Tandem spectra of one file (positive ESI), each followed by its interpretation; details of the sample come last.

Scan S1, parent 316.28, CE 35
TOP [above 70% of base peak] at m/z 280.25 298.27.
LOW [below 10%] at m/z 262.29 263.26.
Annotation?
Best ion formula, uncertain: C18H38NO3+. This scan alone may not settle the call. RT = 30.4 min

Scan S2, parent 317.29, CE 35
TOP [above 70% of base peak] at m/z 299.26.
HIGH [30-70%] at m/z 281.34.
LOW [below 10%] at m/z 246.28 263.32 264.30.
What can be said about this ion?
Best ion formula, uncertain: C18H38NO3+. What was isolated is the M+1 isotope of that ion. RT = 30.4 min

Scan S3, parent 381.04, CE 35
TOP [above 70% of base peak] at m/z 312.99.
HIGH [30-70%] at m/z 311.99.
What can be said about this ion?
Likely inorganic or metal-containing ion. This scan alone may not settle the call. RT = 30.7 min

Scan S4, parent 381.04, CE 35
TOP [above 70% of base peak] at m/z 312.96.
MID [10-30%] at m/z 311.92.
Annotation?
Likely inorganic or metal-containing ion. This scan alone may not settle the call. RT = 30.8 min

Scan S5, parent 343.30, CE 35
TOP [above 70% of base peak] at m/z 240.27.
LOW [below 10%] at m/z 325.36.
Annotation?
Composition C19H39N2O3+; not identified further. This scan alone may not settle the call. RT = 30.8 min

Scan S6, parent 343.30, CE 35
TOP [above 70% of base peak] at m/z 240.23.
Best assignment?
Composition C19H39N2O3+; not identified further. This scan alone may not settle the call. RT = 30.8 min

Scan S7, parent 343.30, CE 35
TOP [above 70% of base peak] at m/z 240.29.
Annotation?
Composition C19H39N2O3+; not identified further. This scan alone may not settle the call. RT = 30.8 min

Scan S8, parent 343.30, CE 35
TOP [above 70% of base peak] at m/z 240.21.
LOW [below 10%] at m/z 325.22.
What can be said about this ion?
Composition C19H39N2O3+; not identified further. This scan alone may not settle the call. RT = 30.9 min

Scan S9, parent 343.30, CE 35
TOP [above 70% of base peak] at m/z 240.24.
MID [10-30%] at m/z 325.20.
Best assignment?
Composition C19H39N2O3+; not identified further. This scan alone may not settle the call. RT = 30.9 min

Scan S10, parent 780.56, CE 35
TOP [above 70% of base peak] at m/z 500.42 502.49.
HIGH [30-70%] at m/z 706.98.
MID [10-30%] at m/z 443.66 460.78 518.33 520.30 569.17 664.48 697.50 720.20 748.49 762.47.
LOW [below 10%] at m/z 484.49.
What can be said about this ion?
A weak lead: PC 34:2, C42H80NO8P, [M+Na]+. Another ion of the same compound would help confirm this. RT = 31.3 min

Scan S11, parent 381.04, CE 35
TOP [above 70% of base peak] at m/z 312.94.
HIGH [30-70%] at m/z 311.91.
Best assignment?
Likely inorganic or metal-containing ion. This scan alone may not settle the call. RT = 31.7 min

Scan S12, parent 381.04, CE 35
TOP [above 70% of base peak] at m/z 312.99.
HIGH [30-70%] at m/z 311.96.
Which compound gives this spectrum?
Likely inorganic or metal-containing ion. This scan alone may not settle the call. RT = 32.2 min

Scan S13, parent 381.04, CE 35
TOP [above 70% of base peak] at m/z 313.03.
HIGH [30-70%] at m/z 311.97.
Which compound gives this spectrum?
Likely inorganic or metal-containing ion. This scan alone may not settle the call. RT = 32.7 min

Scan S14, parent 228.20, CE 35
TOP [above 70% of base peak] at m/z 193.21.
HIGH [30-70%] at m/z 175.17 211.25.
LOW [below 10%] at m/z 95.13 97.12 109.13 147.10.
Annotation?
Best ion formula, uncertain: C13H26NO2+. This scan alone may not settle the call. RT = 33.0 min

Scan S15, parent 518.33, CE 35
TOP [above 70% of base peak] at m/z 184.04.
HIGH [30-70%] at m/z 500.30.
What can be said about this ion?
A weak lead: LPC 18:3, C26H48NO7P, [M+H]+. This scan alone may not settle the call. RT = 35.9 min

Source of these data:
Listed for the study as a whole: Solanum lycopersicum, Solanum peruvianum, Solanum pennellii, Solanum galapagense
Instrument: LTQ-FT (Thermo Fisher Scientific)
Sample: organism: Solanum lycopersicum; tissue: fruit; cultivar: Furikoma
Study: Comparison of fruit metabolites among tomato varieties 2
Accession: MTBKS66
